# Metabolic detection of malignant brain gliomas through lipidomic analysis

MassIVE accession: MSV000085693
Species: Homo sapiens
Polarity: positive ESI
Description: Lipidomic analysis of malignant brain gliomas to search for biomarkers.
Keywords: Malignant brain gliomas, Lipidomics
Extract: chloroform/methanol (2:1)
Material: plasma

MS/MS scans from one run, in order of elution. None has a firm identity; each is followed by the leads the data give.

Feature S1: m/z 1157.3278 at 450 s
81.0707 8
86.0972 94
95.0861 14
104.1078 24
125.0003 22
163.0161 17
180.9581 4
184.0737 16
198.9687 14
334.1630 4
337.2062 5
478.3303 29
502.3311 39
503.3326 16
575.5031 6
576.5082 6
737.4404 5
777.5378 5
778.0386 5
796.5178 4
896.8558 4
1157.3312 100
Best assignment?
Low-mass fragments fit 104.1078 C5H14NO+, 95.0861 C7H11+, 86.0972 C5H12N+. Often a marker: 104.1078 (choline); isomers are possible.

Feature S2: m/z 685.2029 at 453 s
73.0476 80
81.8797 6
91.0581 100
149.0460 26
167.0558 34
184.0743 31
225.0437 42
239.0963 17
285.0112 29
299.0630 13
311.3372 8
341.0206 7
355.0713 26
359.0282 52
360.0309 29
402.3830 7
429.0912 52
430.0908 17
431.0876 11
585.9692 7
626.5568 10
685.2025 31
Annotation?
Likely siloxane background ion.

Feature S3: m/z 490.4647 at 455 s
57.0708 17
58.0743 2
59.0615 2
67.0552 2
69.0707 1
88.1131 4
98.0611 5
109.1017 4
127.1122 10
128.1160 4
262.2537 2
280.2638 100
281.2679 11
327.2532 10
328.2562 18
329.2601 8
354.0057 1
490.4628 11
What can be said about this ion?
Low-mass fragments fit 98.0611 C5H8NO+, 57.0708 C4H9+. Candidate ion formulas, none certain: C32H60NO2+ (58% of fragment height).

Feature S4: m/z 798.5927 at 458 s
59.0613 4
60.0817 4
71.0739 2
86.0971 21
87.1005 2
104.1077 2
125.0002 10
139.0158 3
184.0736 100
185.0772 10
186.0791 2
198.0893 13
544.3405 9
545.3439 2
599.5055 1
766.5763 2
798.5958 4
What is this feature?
Tentative composition C45H83NO8P+.

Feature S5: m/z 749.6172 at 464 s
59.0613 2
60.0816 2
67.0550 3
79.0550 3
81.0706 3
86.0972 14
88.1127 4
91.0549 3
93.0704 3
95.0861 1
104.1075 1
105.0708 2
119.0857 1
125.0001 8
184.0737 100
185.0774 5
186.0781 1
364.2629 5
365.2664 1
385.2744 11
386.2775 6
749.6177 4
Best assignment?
Low-mass fragments fit 86.0972 C5H12N+. Candidate ion formulas, none certain: C41H86N2O7P+ (100% of fragment height).

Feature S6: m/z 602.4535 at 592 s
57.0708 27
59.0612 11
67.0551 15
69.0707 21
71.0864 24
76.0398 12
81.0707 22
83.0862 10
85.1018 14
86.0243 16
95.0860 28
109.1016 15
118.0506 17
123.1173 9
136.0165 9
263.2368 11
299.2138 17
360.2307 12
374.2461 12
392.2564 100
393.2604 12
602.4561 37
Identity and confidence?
Low-mass fragments fit 95.0860 C7H11+, 71.0864 C5H11+, 57.0708 C4H9+. Candidate ion formulas, none certain: C33H65NO6P+ (92% of fragment height); C35H60N3O5+ (96% of fragment height).

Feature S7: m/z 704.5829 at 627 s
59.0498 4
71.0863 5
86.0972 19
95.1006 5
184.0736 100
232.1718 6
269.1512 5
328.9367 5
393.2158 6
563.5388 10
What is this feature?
Low-mass fragments fit 86.0972 C5H12N+, 71.0863 C5H11+.

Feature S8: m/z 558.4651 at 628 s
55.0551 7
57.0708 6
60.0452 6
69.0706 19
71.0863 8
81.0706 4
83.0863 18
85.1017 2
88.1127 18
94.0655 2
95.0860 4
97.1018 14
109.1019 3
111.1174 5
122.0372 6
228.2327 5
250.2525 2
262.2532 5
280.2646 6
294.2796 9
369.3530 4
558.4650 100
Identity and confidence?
Low-mass fragments fit 88.1127 C5H14N+, 83.0863 C6H11+, 69.0706 C5H9+. Candidate ion formulas, none certain: C32H65NO4P+ (100% of fragment height).

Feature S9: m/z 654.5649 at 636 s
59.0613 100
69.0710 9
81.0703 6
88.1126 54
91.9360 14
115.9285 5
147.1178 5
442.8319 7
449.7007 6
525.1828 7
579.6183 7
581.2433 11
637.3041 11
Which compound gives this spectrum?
Low-mass fragments fit 88.1126 C5H14N+, 69.0710 C5H9+, 59.0613 C2H7N2+.

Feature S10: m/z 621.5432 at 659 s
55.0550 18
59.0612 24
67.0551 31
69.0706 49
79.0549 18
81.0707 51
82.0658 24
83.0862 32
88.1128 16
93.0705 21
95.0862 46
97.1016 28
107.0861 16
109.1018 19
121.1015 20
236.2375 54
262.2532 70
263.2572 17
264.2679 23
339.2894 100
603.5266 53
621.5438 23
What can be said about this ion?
Fragments: 339.2894 C21H39O3+, 81.0707 C6H9+, 69.0706 C5H9+. C39H73O5+; most likely C39H72O5 as [M+H]+. No structure assigned. Likely class: Glycerolipids.

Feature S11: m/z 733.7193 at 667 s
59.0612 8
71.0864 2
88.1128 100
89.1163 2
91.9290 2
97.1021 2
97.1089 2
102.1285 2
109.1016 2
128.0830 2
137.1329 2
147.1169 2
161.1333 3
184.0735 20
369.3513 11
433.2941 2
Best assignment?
Candidate ion formulas, none certain: C47H93N2O3+ (74% of fragment height). The first would be C47H92N2O3 as [M+H]+. Assuming C47H93N2O3+: peaks explained: 88.1128 C5H14N+, 59.0612 C2H7N2+.

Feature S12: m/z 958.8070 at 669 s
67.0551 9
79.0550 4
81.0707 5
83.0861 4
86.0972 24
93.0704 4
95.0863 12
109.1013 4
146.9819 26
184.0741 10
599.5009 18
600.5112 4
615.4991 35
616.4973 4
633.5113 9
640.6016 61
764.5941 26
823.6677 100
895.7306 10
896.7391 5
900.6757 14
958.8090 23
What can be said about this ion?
Low-mass fragments fit 95.0863 C7H11+, 86.0972 C5H12N+, 67.0551 C5H7+.

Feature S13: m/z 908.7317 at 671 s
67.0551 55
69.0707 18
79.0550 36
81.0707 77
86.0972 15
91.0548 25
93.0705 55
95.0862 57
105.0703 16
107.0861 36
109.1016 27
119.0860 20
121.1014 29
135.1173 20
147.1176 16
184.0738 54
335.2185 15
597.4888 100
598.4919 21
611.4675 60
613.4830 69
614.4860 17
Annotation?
Low-mass fragments fit 95.0862 C7H11+, 93.0705 C7H9+, 81.0707 C6H9+.

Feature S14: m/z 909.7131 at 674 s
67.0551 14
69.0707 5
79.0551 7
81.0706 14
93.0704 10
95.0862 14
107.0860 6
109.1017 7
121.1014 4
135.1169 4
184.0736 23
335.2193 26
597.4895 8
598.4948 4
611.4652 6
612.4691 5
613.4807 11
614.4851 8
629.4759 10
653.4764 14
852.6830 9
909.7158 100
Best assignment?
Low-mass fragments fit 95.0862 C7H11+, 81.0706 C6H9+, 67.0551 C5H7+.

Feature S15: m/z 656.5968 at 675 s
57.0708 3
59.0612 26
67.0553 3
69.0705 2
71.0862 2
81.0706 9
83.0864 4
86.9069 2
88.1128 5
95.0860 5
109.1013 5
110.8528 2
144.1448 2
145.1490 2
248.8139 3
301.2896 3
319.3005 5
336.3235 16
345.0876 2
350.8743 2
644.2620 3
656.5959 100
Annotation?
Composition C41H79NNaO3+; not identified further. This ion alone may not settle the call.

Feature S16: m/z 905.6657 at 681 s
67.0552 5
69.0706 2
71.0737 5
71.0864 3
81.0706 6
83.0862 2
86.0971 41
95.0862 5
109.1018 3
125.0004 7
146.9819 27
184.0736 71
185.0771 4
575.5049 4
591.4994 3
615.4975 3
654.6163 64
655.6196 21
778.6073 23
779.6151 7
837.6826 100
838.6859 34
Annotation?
Low-mass fragments fit 95.0862 C7H11+, 86.0971 C5H12N+, 81.0706 C6H9+.

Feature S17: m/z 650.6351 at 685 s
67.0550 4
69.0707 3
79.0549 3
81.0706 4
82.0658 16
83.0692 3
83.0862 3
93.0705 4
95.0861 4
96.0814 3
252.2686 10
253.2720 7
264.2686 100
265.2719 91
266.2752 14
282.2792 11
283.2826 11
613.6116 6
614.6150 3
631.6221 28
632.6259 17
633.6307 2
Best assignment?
Mass differences fit H2O to 632.6259. Composition C42H82NO3+; not identified further. What was isolated is the M+2 isotope of that ion.

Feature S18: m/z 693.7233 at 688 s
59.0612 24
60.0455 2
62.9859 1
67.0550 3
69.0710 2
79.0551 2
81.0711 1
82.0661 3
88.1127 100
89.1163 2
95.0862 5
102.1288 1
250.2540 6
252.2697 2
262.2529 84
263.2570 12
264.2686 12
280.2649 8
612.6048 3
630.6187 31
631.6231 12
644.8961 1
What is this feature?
Low-mass fragments fit 88.1127 C5H14N+, 59.0612 C2H7N2+.

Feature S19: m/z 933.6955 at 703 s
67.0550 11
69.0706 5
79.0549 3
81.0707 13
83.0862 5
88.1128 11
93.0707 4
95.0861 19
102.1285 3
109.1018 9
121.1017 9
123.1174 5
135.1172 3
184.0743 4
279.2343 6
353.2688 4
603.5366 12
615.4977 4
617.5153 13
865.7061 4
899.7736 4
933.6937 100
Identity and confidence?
Low-mass fragments fit 95.0861 C7H11+, 88.1128 C5H14N+, 81.0707 C6H9+.

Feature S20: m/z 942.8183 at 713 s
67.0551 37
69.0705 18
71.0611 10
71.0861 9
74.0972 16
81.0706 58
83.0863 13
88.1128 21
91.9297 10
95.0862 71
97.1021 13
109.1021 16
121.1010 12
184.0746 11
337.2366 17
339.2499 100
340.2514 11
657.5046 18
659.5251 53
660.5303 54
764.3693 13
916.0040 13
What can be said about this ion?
Tentative composition C59H108NO7+. A better scan would help confirm this.

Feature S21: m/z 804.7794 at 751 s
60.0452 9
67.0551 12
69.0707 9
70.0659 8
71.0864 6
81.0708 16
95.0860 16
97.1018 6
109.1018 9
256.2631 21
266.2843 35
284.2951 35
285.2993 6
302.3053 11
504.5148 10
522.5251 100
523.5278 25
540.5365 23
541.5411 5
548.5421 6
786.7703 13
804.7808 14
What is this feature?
Mass differences fit H2O to 786.7703. Low-mass fragments fit 95.0860 C7H11+, 81.0708 C6H9+, 67.0551 C5H7+.

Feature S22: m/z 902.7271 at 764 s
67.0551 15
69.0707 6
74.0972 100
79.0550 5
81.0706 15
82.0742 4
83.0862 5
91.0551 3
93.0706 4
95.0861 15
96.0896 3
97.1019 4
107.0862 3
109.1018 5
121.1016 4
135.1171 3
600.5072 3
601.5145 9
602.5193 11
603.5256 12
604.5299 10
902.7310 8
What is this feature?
Composition C57H98NaO6+; not identified further. What was isolated is the M+1 isotope of that ion.
